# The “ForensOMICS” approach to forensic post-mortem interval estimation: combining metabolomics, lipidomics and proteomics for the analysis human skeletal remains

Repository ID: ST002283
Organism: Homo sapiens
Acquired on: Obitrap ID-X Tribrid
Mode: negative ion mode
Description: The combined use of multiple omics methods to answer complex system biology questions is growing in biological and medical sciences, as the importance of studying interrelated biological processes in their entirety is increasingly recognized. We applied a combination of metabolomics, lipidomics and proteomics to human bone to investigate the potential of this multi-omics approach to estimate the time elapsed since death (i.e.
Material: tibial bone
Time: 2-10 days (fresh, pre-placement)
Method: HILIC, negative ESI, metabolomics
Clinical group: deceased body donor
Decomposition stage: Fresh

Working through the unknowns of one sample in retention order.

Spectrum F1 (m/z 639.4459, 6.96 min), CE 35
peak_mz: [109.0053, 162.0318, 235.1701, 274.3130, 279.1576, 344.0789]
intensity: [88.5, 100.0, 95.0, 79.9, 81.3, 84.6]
ann: [null, null, "C15H23O2-", null, "C16H23O4-", null]
Tentative composition C36H63O9-. A better scan would help confirm this. Confidence 0.79.

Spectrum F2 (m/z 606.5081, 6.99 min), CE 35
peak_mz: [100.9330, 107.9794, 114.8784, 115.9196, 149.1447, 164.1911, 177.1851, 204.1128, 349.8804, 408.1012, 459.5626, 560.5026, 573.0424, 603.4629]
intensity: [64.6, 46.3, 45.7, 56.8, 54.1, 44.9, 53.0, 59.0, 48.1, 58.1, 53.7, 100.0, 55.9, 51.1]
Tentative composition C37H68NO5-. Much of the strong signal is not assigned to this ion.

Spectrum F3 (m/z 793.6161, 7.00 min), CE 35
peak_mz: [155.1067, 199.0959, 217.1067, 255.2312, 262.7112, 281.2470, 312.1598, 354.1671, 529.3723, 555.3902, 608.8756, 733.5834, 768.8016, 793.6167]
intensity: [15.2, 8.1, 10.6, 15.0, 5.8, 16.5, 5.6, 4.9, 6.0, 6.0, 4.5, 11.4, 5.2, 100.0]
ann: ["C9H15O2-", "C10H15O4-", "C10H17O5-", "C16H31O2-", null, "C18H33O2-", null, null, "C29H53O8-", "C31H55O8-", null, null, null, "precursor"]
Tentative composition C47H85O9-.

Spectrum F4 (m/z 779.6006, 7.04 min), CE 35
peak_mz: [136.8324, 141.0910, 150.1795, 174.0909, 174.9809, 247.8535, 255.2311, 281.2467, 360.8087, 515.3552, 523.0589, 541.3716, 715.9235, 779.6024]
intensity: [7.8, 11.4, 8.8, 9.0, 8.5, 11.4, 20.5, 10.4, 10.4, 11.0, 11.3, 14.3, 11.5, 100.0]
Ion formula C46H83O9-; adduct and structure open. A better scan would help confirm this.

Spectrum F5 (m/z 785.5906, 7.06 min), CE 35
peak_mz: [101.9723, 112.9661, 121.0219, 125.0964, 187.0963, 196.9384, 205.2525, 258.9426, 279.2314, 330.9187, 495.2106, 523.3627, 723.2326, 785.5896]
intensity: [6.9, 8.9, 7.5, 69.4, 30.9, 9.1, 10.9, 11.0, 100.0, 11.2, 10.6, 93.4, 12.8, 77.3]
ann: [null, null, null, "C8H13O-", "C9H15O4-", null, null, null, "C18H31O2-", null, null, "C30H51O7-", null, "precursor"]
Tentative composition C48H81O8-.

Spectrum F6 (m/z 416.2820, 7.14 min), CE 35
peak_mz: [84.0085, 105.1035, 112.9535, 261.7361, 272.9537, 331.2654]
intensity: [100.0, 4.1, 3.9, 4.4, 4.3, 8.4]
Tentative formulas, best first: C25H38NO4- (score 0.26, explains 61%).

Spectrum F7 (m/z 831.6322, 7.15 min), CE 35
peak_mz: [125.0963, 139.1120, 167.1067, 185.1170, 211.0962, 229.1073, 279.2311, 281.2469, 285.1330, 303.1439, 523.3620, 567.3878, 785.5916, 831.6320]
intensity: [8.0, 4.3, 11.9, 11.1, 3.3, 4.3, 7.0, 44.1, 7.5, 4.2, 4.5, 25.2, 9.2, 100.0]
ann: ["C8H13O-", "C9H15O-", "C10H15O2-", "C10H17O3-", "C11H15O4-", "C11H17O5-", "C18H31O2-", "C18H33O2-", "C14H21O6-", "C14H23O7-", "C30H51O7-", "C32H55O8-", "C48H81O8- (loss of C2H6O)", "precursor"]
Tentative composition C50H87O9-.

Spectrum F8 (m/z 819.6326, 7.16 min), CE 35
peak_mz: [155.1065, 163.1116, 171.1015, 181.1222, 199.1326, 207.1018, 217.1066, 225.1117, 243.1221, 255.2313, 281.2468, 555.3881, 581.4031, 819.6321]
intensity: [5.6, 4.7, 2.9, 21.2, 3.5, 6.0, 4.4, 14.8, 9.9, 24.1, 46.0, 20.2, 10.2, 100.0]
ann: ["C9H15O2-", "C11H15O-", "C9H15O3-", "C11H17O2-", "C11H19O3-", "C12H15O3-", "C10H17O5-", "C12H17O4-", "C12H19O5-", "C16H31O2-", "C18H33O2-", "C31H55O8-", "C33H57O8-", "precursor"]
Tentative composition C49H87O9-.

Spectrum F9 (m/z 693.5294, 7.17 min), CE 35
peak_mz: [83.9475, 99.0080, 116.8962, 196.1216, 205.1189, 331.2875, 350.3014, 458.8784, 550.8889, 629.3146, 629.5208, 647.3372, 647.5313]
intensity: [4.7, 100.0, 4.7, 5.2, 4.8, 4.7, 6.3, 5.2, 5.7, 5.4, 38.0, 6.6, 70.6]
Ion formula C41H73O8-; adduct and structure open. A better scan would help confirm this.

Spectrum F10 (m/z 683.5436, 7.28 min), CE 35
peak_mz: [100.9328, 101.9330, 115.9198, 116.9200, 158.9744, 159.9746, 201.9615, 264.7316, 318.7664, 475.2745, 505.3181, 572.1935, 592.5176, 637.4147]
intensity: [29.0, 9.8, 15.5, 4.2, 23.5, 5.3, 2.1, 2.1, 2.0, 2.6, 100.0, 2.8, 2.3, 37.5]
Tentative composition C40H75O8-. Much of the strong signal is not assigned to this ion. The spectrum may be mixed.

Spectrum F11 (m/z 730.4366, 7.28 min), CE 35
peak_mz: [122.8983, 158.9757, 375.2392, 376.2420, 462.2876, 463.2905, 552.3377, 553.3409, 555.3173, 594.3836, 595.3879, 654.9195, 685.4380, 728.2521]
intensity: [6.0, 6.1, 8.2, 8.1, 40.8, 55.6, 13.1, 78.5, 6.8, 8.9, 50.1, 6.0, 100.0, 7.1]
Tentative formulas, best first: C37H64NO13- (score 0.22, explains 75%).

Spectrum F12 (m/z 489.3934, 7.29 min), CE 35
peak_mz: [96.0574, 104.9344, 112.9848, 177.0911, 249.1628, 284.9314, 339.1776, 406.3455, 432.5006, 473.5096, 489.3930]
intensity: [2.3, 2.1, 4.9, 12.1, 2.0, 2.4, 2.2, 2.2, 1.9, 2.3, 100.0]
ann: [null, null, null, "C11H13O2-", "C19H21-", null, null, null, null, null, "precursor"]
Tentative composition C31H53O4-. Confidence 0.59.

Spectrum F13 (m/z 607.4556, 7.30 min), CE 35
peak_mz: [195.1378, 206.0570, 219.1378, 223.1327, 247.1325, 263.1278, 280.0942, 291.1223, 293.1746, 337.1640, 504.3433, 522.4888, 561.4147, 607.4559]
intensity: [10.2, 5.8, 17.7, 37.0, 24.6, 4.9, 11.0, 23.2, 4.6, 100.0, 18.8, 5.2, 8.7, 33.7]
ann: ["C12H19O2-", null, "C14H19O2-", "C13H19O3-", "C15H19O3-", "C15H19O4-", null, "C16H19O5-", "C17H25O4-", "C18H25O6-", null, null, "C34H57O6- (loss of C2H6O)", "precursor"]
Likely formula C36H64O7 ([M-H]-, ion C36H63O7-). Confidence 0.88.

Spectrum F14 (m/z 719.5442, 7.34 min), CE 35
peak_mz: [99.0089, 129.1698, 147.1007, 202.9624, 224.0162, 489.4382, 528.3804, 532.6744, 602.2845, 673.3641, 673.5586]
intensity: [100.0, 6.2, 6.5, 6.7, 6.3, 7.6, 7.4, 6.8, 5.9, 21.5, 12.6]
ann: ["C4H3O3-", null, "C7H15O3-", null, null, null, null, null, null, null, null]
Tentative composition C43H75O8-.

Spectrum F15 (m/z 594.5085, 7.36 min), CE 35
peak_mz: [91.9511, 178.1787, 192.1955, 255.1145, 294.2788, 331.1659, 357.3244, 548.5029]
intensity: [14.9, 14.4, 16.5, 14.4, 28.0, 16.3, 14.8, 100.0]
ann: [null, null, null, null, "C19H36NO-", null, null, "C35H66NO3- (loss of CH2O2)"]
Tentative composition C36H68NO5-. Confidence 0.69.

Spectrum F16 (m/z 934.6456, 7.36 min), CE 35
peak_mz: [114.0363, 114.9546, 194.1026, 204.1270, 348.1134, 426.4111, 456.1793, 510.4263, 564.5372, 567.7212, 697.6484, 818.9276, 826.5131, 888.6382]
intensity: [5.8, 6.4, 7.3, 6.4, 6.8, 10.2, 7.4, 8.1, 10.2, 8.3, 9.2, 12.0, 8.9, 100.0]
ann: [null, null, "C7H16NO5-", null, null, "C30H52N-", null, null, "C36H70NO3-", null, "C47H85O3-", null, null, "C52H91NO8P- (loss of CH2O2)"]
Tentative composition C53H93NO10P-. A better scan would help confirm this. Confidence 0.73.

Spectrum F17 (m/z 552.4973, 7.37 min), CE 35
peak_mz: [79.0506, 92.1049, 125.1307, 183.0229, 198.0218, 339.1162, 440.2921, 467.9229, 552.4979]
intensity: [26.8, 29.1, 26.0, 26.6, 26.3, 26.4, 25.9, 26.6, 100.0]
Tentative composition C34H66NO4-. Another ion of the same compound would help confirm this. Much of the strong signal is not assigned to this ion.

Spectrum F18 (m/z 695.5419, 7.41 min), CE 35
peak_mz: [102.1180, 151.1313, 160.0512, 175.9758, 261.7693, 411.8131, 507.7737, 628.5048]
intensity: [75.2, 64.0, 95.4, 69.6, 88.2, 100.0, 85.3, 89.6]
Likely inorganic or metal-containing ion. Confidence 0.65.

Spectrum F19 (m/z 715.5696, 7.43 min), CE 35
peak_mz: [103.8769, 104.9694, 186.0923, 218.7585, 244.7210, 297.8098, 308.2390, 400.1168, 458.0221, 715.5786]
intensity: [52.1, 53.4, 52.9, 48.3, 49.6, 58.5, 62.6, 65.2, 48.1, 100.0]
Ion formula C40H80N2O6P-; adduct and structure open. Another ion of the same compound would help confirm this. Much of the strong signal is not assigned to this ion.

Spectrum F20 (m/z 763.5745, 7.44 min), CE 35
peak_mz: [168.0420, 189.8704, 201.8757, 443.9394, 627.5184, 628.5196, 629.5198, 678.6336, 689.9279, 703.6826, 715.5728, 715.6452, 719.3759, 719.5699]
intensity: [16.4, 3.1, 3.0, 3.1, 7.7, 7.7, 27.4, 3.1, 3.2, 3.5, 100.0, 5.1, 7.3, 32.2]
Tentative composition C45H79O9-. Another ion of the same compound would help confirm this.

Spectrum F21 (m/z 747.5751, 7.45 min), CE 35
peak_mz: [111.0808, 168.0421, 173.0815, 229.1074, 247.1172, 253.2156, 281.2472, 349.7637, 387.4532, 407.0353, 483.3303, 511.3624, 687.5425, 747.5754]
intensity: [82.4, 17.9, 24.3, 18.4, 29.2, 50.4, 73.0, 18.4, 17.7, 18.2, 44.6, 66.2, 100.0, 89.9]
ann: ["C7H11O-", null, "C8H13O4-", "C11H17O5-", "C11H19O6-", "C16H29O2-", "C18H33O2-", null, null, null, "C27H47O7-", "C29H51O7-", null, "precursor"]
Tentative composition C45H79O8-. Likely class: Glycerolipids. Confidence 0.89.

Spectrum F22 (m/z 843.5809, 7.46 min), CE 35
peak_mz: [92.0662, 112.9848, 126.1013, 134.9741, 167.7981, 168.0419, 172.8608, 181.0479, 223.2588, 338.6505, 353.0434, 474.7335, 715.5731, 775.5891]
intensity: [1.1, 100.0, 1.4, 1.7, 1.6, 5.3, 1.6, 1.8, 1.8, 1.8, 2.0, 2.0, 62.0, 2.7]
ann: [null, "C2H2NaO4-", null, null, null, null, null, null, null, null, null, null, null, null]
Tentative composition C43H85N2NaO10P-. Another ion of the same compound would help confirm this. Confidence 0.89.

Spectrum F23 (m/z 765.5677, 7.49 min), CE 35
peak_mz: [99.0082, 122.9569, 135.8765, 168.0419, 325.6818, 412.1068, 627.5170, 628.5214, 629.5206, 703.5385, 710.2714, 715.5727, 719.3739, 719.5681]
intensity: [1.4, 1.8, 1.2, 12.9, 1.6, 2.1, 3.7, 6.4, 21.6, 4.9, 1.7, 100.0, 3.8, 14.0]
Tentatively the lipid SM 36:1;O2 (C41H83N2O6P, [M+Cl]-). Confidence 0.64.

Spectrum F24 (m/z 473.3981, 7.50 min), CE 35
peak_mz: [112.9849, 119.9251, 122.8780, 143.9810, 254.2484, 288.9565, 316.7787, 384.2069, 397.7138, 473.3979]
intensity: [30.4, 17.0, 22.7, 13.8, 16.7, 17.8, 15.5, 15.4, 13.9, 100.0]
Tentative composition C31H53O3-. Another ion of the same compound would help confirm this. Much of the strong signal is not assigned to this ion.

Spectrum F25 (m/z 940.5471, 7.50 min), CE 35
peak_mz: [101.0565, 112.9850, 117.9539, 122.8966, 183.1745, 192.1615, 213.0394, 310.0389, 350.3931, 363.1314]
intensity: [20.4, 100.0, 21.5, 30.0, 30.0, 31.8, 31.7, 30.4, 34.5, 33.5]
ann: [null, null, null, null, "C12H23O-", "C9H22NO3-", "C9H9O6-", "C9H12NO11-", null, null]
Tentative composition C52H78NO14-. A better scan would help confirm this. Confidence 0.70.

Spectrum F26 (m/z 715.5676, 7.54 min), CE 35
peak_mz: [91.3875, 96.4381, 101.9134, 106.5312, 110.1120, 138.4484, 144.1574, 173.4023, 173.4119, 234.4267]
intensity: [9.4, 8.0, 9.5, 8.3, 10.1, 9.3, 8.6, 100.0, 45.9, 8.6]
Tentative composition C40H80N2O6P-. Another ion of the same compound would help confirm this. Much of the strong signal is not assigned to this ion.

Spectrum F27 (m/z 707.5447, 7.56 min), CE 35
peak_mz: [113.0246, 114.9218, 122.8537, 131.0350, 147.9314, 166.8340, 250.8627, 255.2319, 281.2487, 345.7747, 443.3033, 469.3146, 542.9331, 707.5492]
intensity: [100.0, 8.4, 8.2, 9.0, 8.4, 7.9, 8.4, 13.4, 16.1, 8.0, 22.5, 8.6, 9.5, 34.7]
ann: ["C5H5O3-", null, null, "C5H7O4-", null, null, null, "C16H31O2-", "C18H33O2-", null, "C24H43O7-", "C26H45O7-", null, "precursor"]
Tentative composition C42H75O8-. A better scan would help confirm this. Confidence 0.78.

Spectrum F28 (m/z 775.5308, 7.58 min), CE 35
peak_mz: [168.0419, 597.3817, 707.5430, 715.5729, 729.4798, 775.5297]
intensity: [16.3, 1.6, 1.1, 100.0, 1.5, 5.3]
Ion formula C43H76NaO10-; adduct and structure open. Another ion of the same compound would help confirm this. Much of the strong signal is not assigned to this ion. The spectrum may be mixed.

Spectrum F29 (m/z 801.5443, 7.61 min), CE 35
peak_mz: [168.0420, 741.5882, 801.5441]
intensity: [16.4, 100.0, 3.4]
Tentative composition C40H77F3N2O8P-. Another ion of the same compound would help confirm this. Much of the strong signal is not assigned to this ion. The spectrum may be mixed.
